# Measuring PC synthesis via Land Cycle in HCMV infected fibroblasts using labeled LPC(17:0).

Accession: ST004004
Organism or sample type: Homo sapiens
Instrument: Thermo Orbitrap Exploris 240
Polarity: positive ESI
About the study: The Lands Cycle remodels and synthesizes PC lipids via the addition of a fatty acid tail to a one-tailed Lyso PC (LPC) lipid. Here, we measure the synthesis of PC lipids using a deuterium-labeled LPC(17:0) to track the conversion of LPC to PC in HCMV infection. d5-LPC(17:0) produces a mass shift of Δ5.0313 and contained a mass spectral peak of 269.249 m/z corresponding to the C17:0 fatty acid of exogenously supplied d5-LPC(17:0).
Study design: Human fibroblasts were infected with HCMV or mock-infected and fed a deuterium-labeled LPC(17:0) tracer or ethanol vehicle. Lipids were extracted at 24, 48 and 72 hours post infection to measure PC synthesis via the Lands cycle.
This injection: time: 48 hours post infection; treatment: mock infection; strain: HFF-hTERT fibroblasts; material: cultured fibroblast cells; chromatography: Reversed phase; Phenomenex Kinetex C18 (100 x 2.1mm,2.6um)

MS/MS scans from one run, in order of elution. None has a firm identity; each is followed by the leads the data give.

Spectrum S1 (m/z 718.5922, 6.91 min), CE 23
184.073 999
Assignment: Likely the lipid SM 35:1;O2 (C40H81N2O6P, [M+H]+). What was isolated is the M+1 isotope of that ion. Estimated probability 0.79.

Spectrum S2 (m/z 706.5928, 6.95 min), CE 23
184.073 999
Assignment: Likely the lipid SM 34:0;O2 (C39H81N2O6P, [M+H]+). What was isolated is the M+1 isotope of that ion. Estimated probability 0.87. The spectrum may be mixed.

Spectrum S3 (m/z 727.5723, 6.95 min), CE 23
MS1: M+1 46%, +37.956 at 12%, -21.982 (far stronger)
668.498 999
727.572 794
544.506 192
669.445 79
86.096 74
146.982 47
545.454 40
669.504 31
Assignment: Ion C39H81N2NaO6P+, likely [M+Na]+ of C39H81N2O6P; structure open. Estimated probability 0.86.
Fragment ions: 727.572: C39H81N2NaO6P+ (precursor) | 668.498: C36H72NNaO6P+ (C3H9N lost) | 544.506: C34H67NNaO2+ | 146.982: C2H5NaO4P+ | 86.096: C5H12N+

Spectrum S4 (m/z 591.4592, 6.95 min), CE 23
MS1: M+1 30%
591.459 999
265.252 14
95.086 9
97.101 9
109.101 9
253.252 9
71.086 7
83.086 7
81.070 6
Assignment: Tentative composition C34H64NaO6+.
Fragment ions: 591.459: C34H64NaO6+ (precursor) | 265.252: C18H33O+ | 253.252: C17H33O+ | 109.101: C8H13+ | 97.101: C7H13+ | 95.086: C7H11+ | 83.086: C6H11+ | 81.070: C6H9+ | 71.086: C5H11+

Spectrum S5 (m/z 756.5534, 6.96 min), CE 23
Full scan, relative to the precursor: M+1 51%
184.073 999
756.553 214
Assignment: Ion C42H79NO8P+, likely [M+H]+ of C42H78NO8P; structure open. Likely class: Glycerophospholipids. This scan alone may not settle the call. Estimated probability 0.86.
Fragment ions: 756.553: C42H79NO8P+ (precursor) | 184.073: C5H15NO4P+

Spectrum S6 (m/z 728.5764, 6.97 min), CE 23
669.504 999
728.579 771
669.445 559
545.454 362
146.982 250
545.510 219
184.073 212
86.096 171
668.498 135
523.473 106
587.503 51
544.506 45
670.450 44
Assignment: Tentative composition C39H81N2NaO6P+. What was isolated is the M+1 isotope of that ion. The spectrum may be mixed.

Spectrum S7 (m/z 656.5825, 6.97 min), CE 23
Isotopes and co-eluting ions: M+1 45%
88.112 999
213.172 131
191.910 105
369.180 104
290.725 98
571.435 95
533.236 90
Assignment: Composition C39H78NO6+; not identified further. This scan alone may not settle the call. Estimated probability 0.93.

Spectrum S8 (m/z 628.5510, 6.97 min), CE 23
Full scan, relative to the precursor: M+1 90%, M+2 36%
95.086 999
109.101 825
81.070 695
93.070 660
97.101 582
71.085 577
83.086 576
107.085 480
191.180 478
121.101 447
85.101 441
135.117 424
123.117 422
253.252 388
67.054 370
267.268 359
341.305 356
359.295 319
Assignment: Unassigned.

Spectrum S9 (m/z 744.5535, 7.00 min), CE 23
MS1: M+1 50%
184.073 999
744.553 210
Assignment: Ion C41H79NO8P+, likely [M+H]+ of C41H78NO8P; structure open. Likely class: Glycerophospholipids. This scan alone may not settle the call. Estimated probability 0.78.
Fragment ions: 744.553: C41H79NO8P+ (precursor) | 184.073: C5H15NO4P+

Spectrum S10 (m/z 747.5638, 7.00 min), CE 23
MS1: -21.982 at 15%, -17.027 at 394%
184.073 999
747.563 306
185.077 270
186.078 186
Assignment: A weak lead: PC 32:2, C40H76NO8P, [M+NH4]+. Another ion of the same compound would help confirm this. Estimated probability 0.52.
Fragment ions: 747.563: C40H80N2O8P+ (precursor) | 184.073: C5H15NO4P+

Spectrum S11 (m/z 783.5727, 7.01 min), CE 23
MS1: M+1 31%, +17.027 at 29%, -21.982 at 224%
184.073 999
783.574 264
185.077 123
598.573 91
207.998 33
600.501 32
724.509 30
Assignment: Likely the lipid PC 36:4 (C44H80NO8P, [M+H]+). What was isolated is the M+1 isotope of that ion. Estimated probability 0.79.

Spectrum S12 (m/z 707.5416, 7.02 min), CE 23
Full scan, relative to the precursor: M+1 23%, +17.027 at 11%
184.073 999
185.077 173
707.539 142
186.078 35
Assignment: Likely the lipid PC 30:0 (C38H76NO8P, [M+H]+). What was isolated is the M+1 isotope of that ion. Estimated probability 0.90.

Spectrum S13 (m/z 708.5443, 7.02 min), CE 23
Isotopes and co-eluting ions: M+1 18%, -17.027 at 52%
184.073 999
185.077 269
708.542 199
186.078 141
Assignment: Likely the lipid PC 30:0 (C38H76NO8P, [M+H]+). What was isolated is the M+2 isotope of that ion. Estimated probability 0.90.

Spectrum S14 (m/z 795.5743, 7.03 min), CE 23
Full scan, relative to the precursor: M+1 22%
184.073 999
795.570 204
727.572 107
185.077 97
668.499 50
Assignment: Tentative composition C45H81NO8P+.

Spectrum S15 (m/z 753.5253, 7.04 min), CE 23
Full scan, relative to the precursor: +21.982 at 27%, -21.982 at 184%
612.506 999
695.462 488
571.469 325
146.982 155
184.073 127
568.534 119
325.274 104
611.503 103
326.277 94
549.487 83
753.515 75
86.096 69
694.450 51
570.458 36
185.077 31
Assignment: Composition C42H75NO8P+; not identified further. What was isolated is the M+1 isotope of that ion.

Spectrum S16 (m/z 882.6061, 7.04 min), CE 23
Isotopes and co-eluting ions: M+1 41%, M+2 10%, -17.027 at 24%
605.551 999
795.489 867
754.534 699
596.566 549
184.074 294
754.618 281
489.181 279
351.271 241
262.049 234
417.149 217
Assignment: Tentative composition C45H89NO13P+. Estimated probability 0.63.
Fragment ions: 754.618: C44H84NO8+ | 605.551: C39H73O4+ | 184.074: C5H15NO4P+

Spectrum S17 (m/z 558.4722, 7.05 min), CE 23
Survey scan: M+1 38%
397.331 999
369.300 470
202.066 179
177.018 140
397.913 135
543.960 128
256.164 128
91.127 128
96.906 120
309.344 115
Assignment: Ion C32H64NO6+, likely [M+NH4]+ of C32H60O6; structure open. Likely class: Glycerolipids. This scan alone may not settle the call. Estimated probability 0.93.
Fragment ions: 397.331: C24H45O4+ | 369.300: C22H41O4+

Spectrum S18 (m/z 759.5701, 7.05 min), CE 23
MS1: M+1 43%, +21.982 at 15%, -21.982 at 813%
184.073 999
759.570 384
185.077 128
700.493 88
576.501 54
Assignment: A weak lead: PC 34:2, C42H80NO8P, [M+H]+. What was isolated is the M+1 isotope of that ion. Estimated probability 0.50.

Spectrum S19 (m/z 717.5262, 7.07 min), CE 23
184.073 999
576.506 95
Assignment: Composition C39H75NO8P+; not identified further. What was isolated is the M+1 isotope of that ion. Estimated probability 0.98. The spectrum may be mixed.

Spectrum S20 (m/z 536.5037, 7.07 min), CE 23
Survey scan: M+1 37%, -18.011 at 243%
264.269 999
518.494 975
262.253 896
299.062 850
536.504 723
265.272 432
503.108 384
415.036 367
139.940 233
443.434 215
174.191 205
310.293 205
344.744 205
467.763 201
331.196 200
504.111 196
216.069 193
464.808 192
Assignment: Tentative composition C34H66NO3+. This scan alone may not settle the call.

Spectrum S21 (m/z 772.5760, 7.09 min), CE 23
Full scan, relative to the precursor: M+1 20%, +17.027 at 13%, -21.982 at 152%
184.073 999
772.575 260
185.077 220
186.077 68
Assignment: Tentative composition C43H81NO8P+.

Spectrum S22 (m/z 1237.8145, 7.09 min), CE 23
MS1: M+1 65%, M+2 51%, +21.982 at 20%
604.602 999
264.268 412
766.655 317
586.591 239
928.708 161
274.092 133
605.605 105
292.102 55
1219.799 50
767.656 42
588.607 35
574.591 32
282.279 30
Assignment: Ion C63H117N2O21+, likely [M+H]+ of C63H116N2O21; structure open. Some main peaks are unassigned, so the spectrum may be mixed.

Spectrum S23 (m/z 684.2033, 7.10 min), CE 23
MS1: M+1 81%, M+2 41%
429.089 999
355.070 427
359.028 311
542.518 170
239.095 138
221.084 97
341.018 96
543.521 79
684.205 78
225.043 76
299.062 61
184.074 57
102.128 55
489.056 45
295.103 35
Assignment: Reads as siloxane background ion. Estimated probability 0.95.

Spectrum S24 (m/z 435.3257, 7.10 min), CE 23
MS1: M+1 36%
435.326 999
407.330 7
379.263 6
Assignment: Tentative composition C30H43O2+. Estimated probability 0.67.
Fragment ions: 435.326: C30H43O2+ (precursor) | 407.330: C29H43O+ (CO lost) | 379.263: C26H35O2+ (C4H8 lost)
Structure candidates for C30H42O2 [M+H]+, most likely first: CC(C)(C)C1=CC(=CC=C2C=C(C(C)(C)C)C(=O)C(C(C)(C)C)=C2)C=C(C(C)(C)C)C1=O 0.30 | CCC(C)C1=CC(=CC=C2C=C(C(C)CC)C(=O)C(C(C)CC)=C2)C=C(C(C)CC)C1=O 0.04 | other 0.66

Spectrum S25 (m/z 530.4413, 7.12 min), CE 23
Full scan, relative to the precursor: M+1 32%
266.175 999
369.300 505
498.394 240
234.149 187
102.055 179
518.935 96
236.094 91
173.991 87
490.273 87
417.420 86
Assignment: Tentative composition C30H60NO6+. Estimated probability 0.73.
Fragment ions: 369.300: C22H41O4+ | 266.175: C15H24NO3+ | 234.149: C14H20NO2+
